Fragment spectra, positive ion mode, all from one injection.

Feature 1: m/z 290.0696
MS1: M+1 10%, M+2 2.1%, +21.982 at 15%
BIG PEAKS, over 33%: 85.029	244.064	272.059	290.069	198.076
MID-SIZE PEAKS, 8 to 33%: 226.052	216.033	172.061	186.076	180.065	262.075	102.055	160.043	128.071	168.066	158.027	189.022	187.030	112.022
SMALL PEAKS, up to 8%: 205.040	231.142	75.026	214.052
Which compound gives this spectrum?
C11H16NO6S+; most likely C11H15NO6S as [M+H]+. No structure assigned. Class: Carboxylic acids and derivatives. RT = 1.7 min Energy setting: 30.
Annotated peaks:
- m/z 75.026 C3H7S+
- m/z 85.029 C4H5O2+
- m/z 102.055 C4H8NO2+
- m/z 112.022 C5H6NS+
- m/z 128.071 C6H10NO2+
- m/z 158.027 C6H8NO2S+
- m/z 160.043 C6H10NO2S+
- m/z 168.066 C8H10NO3+
- m/z 172.061 C7H10NO4+
- m/z 180.065 C9H10NO3+
- m/z 186.076 C8H12NO4+
- m/z 189.022 C7H9O4S+
- m/z 198.076 C9H12NO4+
- m/z 214.052 C9H12NO3S+
- m/z 216.033 C8H10NO4S+
- m/z 244.064 C10H14NO4S+
- m/z 262.075 C10H16NO5S+
- m/z 272.059 C11H14NO5S+
- m/z 290.069 precursor

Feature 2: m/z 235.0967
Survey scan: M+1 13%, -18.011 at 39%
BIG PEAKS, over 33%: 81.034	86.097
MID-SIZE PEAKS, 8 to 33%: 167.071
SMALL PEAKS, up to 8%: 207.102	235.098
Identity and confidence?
Low-mass fragments fit 167.071 C9H11O3+, 86.097 C5H12N+, 81.034 C5H5O+. Often a marker: 86.097 (leucine or isoleucine immonium); isomers are possible. RT = 1.9 min Energy setting: 30.

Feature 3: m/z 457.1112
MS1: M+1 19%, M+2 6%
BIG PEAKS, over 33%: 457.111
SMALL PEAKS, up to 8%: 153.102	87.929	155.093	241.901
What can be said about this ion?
Best ion formula, uncertain: C21H22NaO10+. A better scan would help confirm this. RT = 1.8 min Energy setting: 30.

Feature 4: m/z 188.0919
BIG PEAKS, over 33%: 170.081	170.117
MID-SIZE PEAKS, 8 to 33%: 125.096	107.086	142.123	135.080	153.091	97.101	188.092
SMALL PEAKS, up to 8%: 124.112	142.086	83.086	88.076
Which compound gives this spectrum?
Tentatively 4-morpholin-4-yl-4-oxobutanoic acid, O=C(O)CCC(=O)N1CCOCC1 (C8H13NO4, [M+H]+). The spectrum may be mixed. RT = 1.7 min Energy setting: 30.

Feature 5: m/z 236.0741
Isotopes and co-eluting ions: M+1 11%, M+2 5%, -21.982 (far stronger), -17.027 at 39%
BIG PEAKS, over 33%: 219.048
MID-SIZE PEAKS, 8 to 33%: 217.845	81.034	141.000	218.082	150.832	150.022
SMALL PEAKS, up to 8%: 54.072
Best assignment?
Ion formula C12H14NO2S+; adduct and structure open. A better scan would help confirm this. RT = 1.8 min Energy setting: 30.
Annotated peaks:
- m/z 81.034 C5H5O+
- m/z 141.000 C6H5O2S+
- m/z 219.048 C12H11O2S+

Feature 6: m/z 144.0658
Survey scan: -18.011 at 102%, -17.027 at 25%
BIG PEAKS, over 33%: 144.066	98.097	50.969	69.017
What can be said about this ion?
Ion formula C6H10NO3+; adduct and structure open. A better scan would help confirm this. RT = 1.7 min Energy setting: 30.

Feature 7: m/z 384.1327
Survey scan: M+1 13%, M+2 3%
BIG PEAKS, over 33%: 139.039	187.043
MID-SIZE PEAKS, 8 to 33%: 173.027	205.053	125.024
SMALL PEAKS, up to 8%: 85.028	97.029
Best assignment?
C14H26NO9S+; most likely C14H22O9S as [M+NH4]+. No structure assigned. RT = 1.8 min Energy setting: 30.
Annotated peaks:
- m/z 85.028 C4H5O2+
- m/z 97.029 C5H5O2+
- m/z 125.024 C6H5O3+
- m/z 139.039 C7H7O3+
- m/z 173.027 C7H9O3S+
- m/z 187.043 C8H11O3S+
- m/z 205.053 C8H13O4S+

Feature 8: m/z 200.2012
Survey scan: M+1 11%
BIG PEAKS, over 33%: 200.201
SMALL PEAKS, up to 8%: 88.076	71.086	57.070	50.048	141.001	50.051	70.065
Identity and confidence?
C12H26NO+; most likely C12H25NO as [M+H]+. No structure assigned. RT = 1.8 min Energy setting: 30.
Annotated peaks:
- m/z 57.070 C4H9+
- m/z 70.065 C4H8N+
- m/z 71.086 C5H11+
- m/z 88.076 C4H10NO+
- m/z 200.201 precursor

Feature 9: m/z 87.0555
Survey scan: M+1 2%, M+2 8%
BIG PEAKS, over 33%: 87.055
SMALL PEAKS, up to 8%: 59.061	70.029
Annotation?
C3H7N2O+; most likely C3H6N2O as [M+H]+. No structure assigned. RT = 1.8 min Energy setting: 30.
Annotated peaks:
- m/z 59.061 C2H7N2+
- m/z 70.029 C3H4NO+
- m/z 87.055 precursor
Structure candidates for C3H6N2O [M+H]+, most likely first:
- 2-Imidazolidinone, O=C1NCCN1: 0.30
- 2-oxopropanimidamide, CC(=O)C(=N)N: 0.04
- 4,5-dihydro-1,3-oxazol-2-amine, NC1=NCCO1: 0.03
- not listed: 0.63

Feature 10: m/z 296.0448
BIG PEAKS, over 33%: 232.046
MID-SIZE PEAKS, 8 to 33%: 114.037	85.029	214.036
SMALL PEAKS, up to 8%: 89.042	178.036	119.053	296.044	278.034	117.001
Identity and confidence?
C10H18NO3S3+; most likely C10H17NO3S3 as [M+H]+. No structure assigned. RT = 1.9 min Energy setting: 30.
Annotated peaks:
- m/z 85.029 C4H5O2+
- m/z 89.042 C4H9S+
- m/z 114.037 C5H8NS+
- m/z 117.001 C4H5O2S+
- m/z 119.053 C5H11OS+
- m/z 178.036 C6H12NOS2+
- m/z 214.036 C9H12NOS2+
- m/z 232.046 C9H14NO2S2+
- m/z 278.034 C10H16NO2S3+
- m/z 296.044 precursor

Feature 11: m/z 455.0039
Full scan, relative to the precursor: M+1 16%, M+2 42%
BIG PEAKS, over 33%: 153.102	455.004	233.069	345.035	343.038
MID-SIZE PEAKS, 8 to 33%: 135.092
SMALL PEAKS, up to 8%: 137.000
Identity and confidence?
Low-mass fragments fit 153.102 C8H13N2O+, 135.092 C8H11N2+. RT = 1.7 min Energy setting: 30.

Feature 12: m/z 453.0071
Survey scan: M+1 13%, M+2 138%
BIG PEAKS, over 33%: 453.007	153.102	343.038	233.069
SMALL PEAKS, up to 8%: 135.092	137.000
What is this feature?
Low-mass fragments fit 153.102 C8H13N2O+, 135.092 C8H11N2+. RT = 1.7 min Energy setting: 30.

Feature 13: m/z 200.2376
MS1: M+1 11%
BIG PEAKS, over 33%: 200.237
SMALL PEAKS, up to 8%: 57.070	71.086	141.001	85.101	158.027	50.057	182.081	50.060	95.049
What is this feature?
Best ion formula, uncertain: C13H30N+. The call may need more than this one scan. RT = 1.9 min Energy setting: 30.
Annotated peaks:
- m/z 57.070 C4H9+
- m/z 71.086 C5H11+
- m/z 85.101 C6H13+
- m/z 200.237 precursor

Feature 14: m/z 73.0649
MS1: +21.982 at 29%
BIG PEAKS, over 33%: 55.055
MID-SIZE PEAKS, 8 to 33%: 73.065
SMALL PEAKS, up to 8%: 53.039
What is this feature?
Ion formula C4H9O+; adduct and structure open. RT = 1.9 min Energy setting: 30.
Annotated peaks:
- m/z 55.055 C4H7+
- m/z 73.065 precursor
Structure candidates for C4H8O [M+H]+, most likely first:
- 2-methylpropanal, CC(C)C=O: 0.08
- Butanone, CCC(C)=O: 0.08
- Butanal, CCCC=O: 0.04
- not listed: 0.80

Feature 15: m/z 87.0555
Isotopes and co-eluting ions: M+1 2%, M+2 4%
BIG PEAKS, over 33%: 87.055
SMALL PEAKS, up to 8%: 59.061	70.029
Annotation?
C3H7N2O+; most likely C3H6N2O as [M+H]+. No structure assigned. RT = 1.7 min Energy setting: 30.
Annotated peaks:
- m/z 59.061 C2H7N2+
- m/z 70.029 C3H4NO+
- m/z 87.055 precursor
Structure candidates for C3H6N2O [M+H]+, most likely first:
- 2-Imidazolidinone, O=C1NCCN1: 0.30
- 2-oxopropanimidamide, CC(=O)C(=N)N: 0.04
- 4,5-dihydro-1,3-oxazol-2-amine, NC1=NCCO1: 0.03
- not listed: 0.63

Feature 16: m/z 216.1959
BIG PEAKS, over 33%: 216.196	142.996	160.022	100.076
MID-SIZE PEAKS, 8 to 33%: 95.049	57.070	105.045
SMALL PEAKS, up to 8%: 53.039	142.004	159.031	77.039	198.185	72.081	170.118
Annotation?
Best ion formula, uncertain: C12H26NO2+. The spectrum may be mixed. RT = 1.8 min Energy setting: 30.

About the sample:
Sample origin: Arabidopsis thaliana
MS platform: Thermo Q Exactive HF hybrid Orbitrap
Sample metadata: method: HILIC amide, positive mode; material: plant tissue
Data set: Arabidopsis Nit1 knockout metabolomics
